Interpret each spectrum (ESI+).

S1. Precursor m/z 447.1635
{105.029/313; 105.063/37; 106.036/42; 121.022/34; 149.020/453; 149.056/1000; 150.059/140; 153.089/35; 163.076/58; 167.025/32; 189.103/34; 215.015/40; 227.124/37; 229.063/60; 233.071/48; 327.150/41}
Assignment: Best ion formula, uncertain: C23H27O9+. Another ion of the same compound would help confirm this. Some main peaks are unassigned, so the spectrum may be mixed. tR 325 s.

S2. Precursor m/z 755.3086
{99.041/69 = C3H8NaO2+; 129.065/68; 131.083/48; 133.083/67; 169.099/49; 223.146/45 = C17H19+; 235.147/48 = C18H19+; 253.153/48; 313.173/54; 338.104/48; 365.137/51 = C22H21O5+; 373.220/45; 411.119/44; 510.234/49; 515.222/72 = C26H36NaO9+; 575.237/108; 635.268/224; 636.273/68; 637.271/45; 695.288/660; 696.287/173; 755.309/1000 = C34H52NaO17+ (precursor)}
Assignment: Best ion formula, uncertain: C34H52NaO17+. Confidence 0.60. tR 340 s.

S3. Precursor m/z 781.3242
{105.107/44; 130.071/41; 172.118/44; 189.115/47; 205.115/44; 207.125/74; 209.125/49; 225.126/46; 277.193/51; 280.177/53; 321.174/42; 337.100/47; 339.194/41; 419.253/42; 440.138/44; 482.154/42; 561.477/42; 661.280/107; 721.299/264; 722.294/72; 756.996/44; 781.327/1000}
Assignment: Best ion formula, uncertain: C36H54NaO17+. A better scan would help confirm this. tR 352 s.

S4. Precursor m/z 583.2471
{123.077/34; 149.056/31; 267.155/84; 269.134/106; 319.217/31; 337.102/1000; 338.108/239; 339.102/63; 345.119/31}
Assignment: Best ion formula, uncertain: C30H40NaO10+. A better scan would help confirm this. tR 347 s.

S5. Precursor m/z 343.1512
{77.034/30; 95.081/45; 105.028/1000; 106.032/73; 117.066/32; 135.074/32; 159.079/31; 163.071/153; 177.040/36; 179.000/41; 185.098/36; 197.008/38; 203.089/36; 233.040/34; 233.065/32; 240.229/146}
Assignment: Best ion formula, uncertain: C20H23O5+. Some main peaks are unassigned, so the spectrum may be mixed. tR 325 s.

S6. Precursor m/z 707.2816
{131.079/36; 133.059/64; 143.070/39; 179.068/36; 234.109/30; 240.078/30; 253.143/38; 254.189/40; 352.692/34; 353.212/37; 365.087/36; 365.134/1000 = C20H22NaO5+; 366.138/335; 367.114/204 = C19H20NaO6+; 367.202/38; 368.110/48; 372.870/31; 381.073/39; 387.204/46; 459.264/34; 606.348/34; 705.397/38}
Assignment: Best ion formula, uncertain: C40H44NaO10+. Confidence 0.58. tR 319 s.

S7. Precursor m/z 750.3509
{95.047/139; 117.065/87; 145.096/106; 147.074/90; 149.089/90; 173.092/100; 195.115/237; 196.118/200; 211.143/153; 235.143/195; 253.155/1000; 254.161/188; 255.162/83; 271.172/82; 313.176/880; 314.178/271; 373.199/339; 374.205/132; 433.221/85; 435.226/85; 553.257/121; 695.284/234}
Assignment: Best ion formula, uncertain: C34H56NO17+. Another ion of the same compound would help confirm this. Some main peaks are unassigned, so the spectrum may be mixed. tR 345 s.

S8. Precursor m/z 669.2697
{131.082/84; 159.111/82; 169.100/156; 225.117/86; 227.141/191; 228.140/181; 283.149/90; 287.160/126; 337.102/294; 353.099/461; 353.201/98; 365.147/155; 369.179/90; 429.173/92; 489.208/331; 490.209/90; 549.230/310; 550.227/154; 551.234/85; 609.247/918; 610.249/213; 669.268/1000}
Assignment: Mass differences fit C2H4O2 to 609.247, C6H12O6 to 489.208. By mass alone: 169.100 C13H13+. Formula: undetermined. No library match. tR 328 s.

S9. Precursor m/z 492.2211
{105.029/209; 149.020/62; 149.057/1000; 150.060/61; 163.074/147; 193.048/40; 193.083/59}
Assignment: Best ion formula, uncertain: C26H30N5O5+. Another ion of the same compound would help confirm this. tR 357 s.

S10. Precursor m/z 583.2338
{95.046/113 = C4H8NaO+; 143.082/246; 157.098/84; 183.113/114; 197.082/69; 201.123/394; 261.147/80 = C16H21O3+; 267.154/282; 267.185/56; 268.155/80; 283.125/121; 337.106/181; 343.151/216 = C18H24NaO5+; 365.130/61; 403.168/313; 404.179/82; 463.192/841; 464.194/181; 523.212/1000 = C24H36NaO11+ (loss of C2H4O2); 524.214/259; 581.329/99; 583.236/901 = C26H40NaO13+ (precursor)}
Assignment: Best ion formula, uncertain: C26H40NaO13+. Confidence 0.58. tR 315 s.

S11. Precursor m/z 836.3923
{95.042/146; 173.092/116; 181.100/148 = C14H13+; 219.133/170; 221.130/150; 237.127/100 = C17H17O+; 237.163/103 = C18H21+; 261.164/101 = C20H21+; 279.170/421; 298.183/104; 337.104/187; 339.193/1000 = C22H27O3+; 340.195/184; 357.199/122; 399.214/563 = C24H31O5+; 400.215/382 = C16H34NO10+; 459.236/364 = C26H35O7+; 519.255/213 = C28H39O9+; 579.277/167 = C30H43O11+; 639.297/228 = C32H47O13+; 699.328/153 = C30H53NO17+•; 781.322/326}
Assignment: Best ion formula, uncertain: C38H62NO19+. Another ion of the same compound would help confirm this. Confidence 0.64. tR 353 s.

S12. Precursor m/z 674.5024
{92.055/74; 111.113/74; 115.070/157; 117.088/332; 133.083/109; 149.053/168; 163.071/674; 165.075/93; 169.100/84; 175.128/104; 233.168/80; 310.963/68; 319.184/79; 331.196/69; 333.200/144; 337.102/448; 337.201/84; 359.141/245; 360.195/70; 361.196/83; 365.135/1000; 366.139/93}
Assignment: By mass alone: 169.100 C13H13+. Formula: undetermined. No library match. tR 347 s.

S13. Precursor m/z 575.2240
{125.092/34; 245.137/32; 261.108/599 = C13H18NaO4+; 262.117/44; 337.103/1000 = C18H18NaO5+; 338.106/160; 365.134/337 = C20H22NaO5+; 366.140/73}
Assignment: Likely formula C31H36O9 ([M+Na]+, ion C31H36NaO9+). Confidence 0.77. tR 349 s.

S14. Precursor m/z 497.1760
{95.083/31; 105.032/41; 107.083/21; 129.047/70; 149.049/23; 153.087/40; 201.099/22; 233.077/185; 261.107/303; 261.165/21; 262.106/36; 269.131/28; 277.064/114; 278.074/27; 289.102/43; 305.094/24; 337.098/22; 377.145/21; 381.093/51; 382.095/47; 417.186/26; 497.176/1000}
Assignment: Best ion formula, uncertain: C25H30NaO9+. A better scan would help confirm this. tR 349 s.

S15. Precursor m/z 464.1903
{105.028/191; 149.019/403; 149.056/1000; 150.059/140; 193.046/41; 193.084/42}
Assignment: Ion formula C23H30NO9+; adduct and structure open. A better scan would help confirm this. Some main peaks are unassigned, so the spectrum may be mixed. tR 324 s.

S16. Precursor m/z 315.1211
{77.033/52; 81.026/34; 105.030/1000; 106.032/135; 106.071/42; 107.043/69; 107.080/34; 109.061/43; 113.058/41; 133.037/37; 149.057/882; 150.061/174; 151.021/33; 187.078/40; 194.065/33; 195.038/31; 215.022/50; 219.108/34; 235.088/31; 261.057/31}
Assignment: Ion formula C18H19O5+; adduct and structure open. Some main peaks are unassigned, so the spectrum may be mixed. tR 321 s.

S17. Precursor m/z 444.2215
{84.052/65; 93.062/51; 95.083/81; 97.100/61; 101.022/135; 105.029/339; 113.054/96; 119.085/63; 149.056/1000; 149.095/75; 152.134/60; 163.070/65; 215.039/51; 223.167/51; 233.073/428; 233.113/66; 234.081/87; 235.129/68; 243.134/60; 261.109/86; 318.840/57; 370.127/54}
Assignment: Best ion formula, uncertain: C21H34NO9+. A better scan would help confirm this. Some main peaks are unassigned, so the spectrum may be mixed. tR 319 s.

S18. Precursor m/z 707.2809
{184.071/123; 192.113/39; 196.080/35; 218.130/35; 221.155/35; 243.100/39; 335.087/35; 337.102/81 = C18H18NaO5+; 340.827/33; 365.133/1000; 365.223/33; 366.136/151; 367.126/34; 368.171/36; 393.272/44; 395.200/42 = C28H27O2+; 405.017/33; 426.150/33; 499.282/31; 531.150/44; 591.242/31; 651.256/33}
Assignment: Best ion formula, uncertain: C40H44NaO10+. Confidence 0.60. tR 351 s.

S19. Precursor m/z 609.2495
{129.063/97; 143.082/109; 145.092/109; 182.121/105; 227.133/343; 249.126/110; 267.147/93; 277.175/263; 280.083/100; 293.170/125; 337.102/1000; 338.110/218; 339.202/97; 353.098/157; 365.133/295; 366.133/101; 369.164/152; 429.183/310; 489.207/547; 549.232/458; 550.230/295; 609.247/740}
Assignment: Ion formula C28H42NaO13+; adduct and structure open. A better scan would help confirm this. tR 330 s.

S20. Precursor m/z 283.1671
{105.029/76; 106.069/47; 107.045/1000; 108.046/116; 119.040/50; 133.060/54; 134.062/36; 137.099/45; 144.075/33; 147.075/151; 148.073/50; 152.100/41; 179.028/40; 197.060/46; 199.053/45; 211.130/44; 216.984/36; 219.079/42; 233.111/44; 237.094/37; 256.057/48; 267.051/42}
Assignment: Ion formula C19H23O2+; adduct and structure open. A better scan would help confirm this. Some main peaks are unassigned, so the spectrum may be mixed. tR 314 s.

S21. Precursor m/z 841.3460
{91.048/18; 133.059/24; 149.089/21; 191.139/18; 195.118/19; 215.129/20; 219.132/18; 279.175/34; 297.176/31; 339.192/34 = C20H28NaO3+; 400.234/22; 499.314/17; 580.271/19; 601.265/25 = C23H46NaO16+; 661.286/35; 662.288/24; 721.288/73; 722.305/46; 781.326/248; 782.327/122; 783.346/20; 841.345/1000 = C38H58NaO19+ (precursor)}
Assignment: Best ion formula, uncertain: C38H58NaO19+. A better scan would help confirm this. Confidence 0.82. tR 352 s.

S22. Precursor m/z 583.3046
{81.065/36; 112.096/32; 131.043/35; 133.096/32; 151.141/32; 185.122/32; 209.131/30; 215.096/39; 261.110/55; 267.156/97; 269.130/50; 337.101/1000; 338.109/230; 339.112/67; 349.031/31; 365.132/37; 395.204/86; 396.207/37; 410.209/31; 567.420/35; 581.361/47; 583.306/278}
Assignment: Best ion formula, uncertain: C28H48NaO11+. Another ion of the same compound would help confirm this. Some main peaks are unassigned, so the spectrum may be mixed. tR 350 s.

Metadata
Organism or sample type: Homo sapiens
Mass spectrometer: maXis
Study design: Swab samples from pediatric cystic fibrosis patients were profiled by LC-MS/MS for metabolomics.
Clinical group: pediatric cystic fibrosis
Method: maXis LC-MS/MS
Study: Pediatric CF samples
